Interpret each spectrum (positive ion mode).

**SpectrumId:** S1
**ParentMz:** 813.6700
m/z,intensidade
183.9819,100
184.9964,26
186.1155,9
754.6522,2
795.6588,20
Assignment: Best ion formula, uncertain: C47H92N2O6P+. What was isolated is the M+2 isotope of that ion. It comes off at 1323 s.

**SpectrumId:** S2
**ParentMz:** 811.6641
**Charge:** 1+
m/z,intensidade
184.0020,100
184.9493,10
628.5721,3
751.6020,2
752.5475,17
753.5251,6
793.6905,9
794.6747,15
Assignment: Best ion formula, uncertain: C47H92N2O6P+. This scan alone may not settle the call. It comes off at 1313 s.

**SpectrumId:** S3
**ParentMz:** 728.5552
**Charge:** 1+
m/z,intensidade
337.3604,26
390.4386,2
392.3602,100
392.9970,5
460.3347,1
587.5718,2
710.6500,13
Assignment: Composition C41H79NO7P+; not identified further. This scan alone may not settle the call. It comes off at 1311 s.

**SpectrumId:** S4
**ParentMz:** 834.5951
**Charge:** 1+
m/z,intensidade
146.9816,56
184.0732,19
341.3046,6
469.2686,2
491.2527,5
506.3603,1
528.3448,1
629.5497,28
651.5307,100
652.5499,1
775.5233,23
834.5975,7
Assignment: Best ion formula, uncertain: C46H86NNaO8P+. (p = 0.59). It comes off at 1280 s.
Peak assignments: m/z 834.5975 C46H86NNaO8P+ precursor; m/z 775.5233 C43H77NaO8P+ loss of C3H9N; m/z 629.5497 C41H73O4+; m/z 491.2527 C25H41NaO6P+; m/z 341.3046 C21H41O3+; m/z 146.9816 C2H5NaO4P+

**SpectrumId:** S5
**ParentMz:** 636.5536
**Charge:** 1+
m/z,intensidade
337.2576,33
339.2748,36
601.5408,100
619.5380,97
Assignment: Best ion formula, uncertain: C39H74NO5+. This scan alone may not settle the call. It comes off at 1334 s.

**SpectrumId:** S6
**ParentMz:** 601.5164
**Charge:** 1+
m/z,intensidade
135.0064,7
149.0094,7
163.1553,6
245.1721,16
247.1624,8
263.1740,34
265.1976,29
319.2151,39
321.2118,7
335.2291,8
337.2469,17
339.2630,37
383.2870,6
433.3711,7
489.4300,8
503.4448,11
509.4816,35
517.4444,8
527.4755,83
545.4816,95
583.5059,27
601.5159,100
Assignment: Best ion formula, uncertain: C39H69O4+. This scan alone may not settle the call. Some main peaks are unassigned, so the spectrum may be mixed. It comes off at 1337 s.

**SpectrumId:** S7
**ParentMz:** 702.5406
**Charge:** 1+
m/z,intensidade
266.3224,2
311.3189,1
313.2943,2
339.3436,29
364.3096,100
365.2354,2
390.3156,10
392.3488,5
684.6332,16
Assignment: Best ion formula, uncertain: C39H77NO7P+. (p = 0.72). It comes off at 1291 s.

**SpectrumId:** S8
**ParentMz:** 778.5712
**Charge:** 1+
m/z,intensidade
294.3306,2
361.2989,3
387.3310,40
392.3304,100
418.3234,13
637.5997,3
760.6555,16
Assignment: Composition C45H81NO7P+; not identified further. This scan alone may not settle the call. (p = 0.97). It comes off at 1302 s.
Peak assignments: m/z 392.3304 C28H42N+

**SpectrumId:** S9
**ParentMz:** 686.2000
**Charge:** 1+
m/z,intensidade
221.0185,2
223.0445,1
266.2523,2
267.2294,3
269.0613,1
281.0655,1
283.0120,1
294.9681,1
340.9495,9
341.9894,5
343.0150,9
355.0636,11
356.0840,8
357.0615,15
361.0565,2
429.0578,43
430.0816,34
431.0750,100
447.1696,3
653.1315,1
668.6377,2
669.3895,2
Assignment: Likely siloxane background ion. This scan alone may not settle the call. (p = 0.93). It comes off at 1294 s.

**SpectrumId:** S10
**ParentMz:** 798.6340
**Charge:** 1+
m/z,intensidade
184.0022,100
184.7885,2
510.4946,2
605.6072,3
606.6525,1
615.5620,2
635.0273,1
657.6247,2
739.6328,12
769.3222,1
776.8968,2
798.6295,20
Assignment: Best ion formula, uncertain: C46H89NO7P+. This scan alone may not settle the call. It comes off at 1330 s.

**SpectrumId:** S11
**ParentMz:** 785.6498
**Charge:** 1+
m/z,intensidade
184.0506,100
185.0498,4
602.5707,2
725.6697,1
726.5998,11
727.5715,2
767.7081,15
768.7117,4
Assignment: Likely the lipid SM 40:2;O2 (C45H89N2O6P, [M+H]+). This scan alone may not settle the call. (p = 0.75). It comes off at 1301 s.
Peak assignments: m/z 184.0506 C12H8O2+•

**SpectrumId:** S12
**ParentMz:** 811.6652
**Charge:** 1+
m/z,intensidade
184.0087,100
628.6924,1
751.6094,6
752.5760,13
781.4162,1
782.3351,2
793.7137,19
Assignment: Best ion formula, uncertain: C47H92N2O6P+. This scan alone may not settle the call. It comes off at 1341 s.

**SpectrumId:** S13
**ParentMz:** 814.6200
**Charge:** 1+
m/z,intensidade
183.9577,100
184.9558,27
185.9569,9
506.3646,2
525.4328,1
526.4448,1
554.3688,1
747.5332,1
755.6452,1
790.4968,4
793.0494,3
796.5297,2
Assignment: Best ion formula, uncertain: C46H87NO8P+. What was isolated is the M+2 isotope of that ion. It comes off at 1296 s.

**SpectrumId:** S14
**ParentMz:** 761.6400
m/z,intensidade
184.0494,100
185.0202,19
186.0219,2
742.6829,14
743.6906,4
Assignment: Tentatively the lipid SM 38:1;O2 (C43H87N2O6P, [M+H]+). What was isolated is the M+2 isotope of that ion. (p = 0.54). It comes off at 1306 s.

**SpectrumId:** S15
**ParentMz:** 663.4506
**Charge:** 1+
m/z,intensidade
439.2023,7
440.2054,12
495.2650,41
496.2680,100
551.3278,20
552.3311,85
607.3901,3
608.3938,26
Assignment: [M+H]+ of C42H63O4P, probably Tris(2,4-di-tert-butylphenyl)phosphate, CC(C)(C)c1ccc(OP(=O)(Oc2ccc(C(C)(C)C)cc2C(C)(C)C)Oc2ccc(C(C)(C)C)cc2C(C)(C)C)c(C(C)(C)C)c1. It comes off at 1251 s.

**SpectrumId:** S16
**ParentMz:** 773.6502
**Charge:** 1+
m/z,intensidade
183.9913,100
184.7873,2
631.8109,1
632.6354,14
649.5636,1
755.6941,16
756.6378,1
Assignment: Likely the lipid PE-Cer 42:1;O2 (C44H89N2O6P, [M+H]+). (p = 0.79). It comes off at 1339 s.
Peak assignments: m/z 183.9913 C7H5O4P+•

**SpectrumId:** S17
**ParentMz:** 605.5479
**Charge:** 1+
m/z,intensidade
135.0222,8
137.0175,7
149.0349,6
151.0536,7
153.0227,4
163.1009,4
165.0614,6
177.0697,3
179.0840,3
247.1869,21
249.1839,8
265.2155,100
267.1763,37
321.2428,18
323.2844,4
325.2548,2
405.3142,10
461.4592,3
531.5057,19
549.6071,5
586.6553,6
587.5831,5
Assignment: C39H73O4+; most likely C39H74O5 as [M+H-H2O]+. No structure assigned. This scan alone may not settle the call. (p = 0.88). It comes off at 1327 s.
Peak assignments: m/z 321.2428 C20H33O3+; m/z 265.2155 C17H29O2+; m/z 249.1839 C16H25O2+

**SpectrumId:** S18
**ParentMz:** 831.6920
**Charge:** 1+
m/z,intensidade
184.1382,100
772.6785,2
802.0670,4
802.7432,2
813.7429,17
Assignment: Best ion formula, uncertain: C47H96N2O7P+. This scan alone may not settle the call. It comes off at 1342 s.

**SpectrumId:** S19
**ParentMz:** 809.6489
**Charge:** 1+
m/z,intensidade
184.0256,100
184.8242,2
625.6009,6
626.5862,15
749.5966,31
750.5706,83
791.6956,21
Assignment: Best ion formula, uncertain: C47H90N2O6P+. This scan alone may not settle the call. It comes off at 1255 s.

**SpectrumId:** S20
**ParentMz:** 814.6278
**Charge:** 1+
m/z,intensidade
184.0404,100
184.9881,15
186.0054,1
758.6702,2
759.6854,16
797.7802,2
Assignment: Best ion formula, uncertain: C46H89NO8P+. It comes off at 1330 s.

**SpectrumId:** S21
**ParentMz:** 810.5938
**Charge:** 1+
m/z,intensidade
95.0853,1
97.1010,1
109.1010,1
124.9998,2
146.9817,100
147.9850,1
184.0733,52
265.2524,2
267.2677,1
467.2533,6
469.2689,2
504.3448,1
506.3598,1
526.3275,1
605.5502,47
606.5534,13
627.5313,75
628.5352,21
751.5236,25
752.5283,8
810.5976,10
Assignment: Composition C44H86NNaO8P+; not identified further. This scan alone may not settle the call. (p = 0.91). It comes off at 1309 s.
Peak assignments: m/z 810.5976 C44H86NNaO8P+ precursor; m/z 751.5236 C41H77NaO8P+ loss of C3H9N; m/z 627.5313 C39H72NaO4+ loss of C5H14NO4P; m/z 605.5502 C39H73O4+; m/z 467.2533 C23H41NaO6P+; m/z 146.9817 C2H5NaO4P+

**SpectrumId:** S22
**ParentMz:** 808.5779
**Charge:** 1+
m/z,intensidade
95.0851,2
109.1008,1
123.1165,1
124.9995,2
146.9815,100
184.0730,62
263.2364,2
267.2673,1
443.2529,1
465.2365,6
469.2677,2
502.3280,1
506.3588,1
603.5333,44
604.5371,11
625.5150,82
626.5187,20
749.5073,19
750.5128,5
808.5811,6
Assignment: Best ion formula, uncertain: C44H84NNaO8P+. This scan alone may not settle the call. (p = 0.75). It comes off at 1245 s.
Peak assignments: m/z 808.5811 C44H84NNaO8P+ precursor; m/z 749.5073 C41H75NaO8P+ loss of C3H9N; m/z 603.5333 C39H71O4+; m/z 465.2365 C23H39NaO6P+; m/z 146.9815 C2H5NaO4P+

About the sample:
Study organism: Homo sapiens
Instrument: LTQ Velos ETD
Method: LC-MS/MS lipidomics positive mode
Study: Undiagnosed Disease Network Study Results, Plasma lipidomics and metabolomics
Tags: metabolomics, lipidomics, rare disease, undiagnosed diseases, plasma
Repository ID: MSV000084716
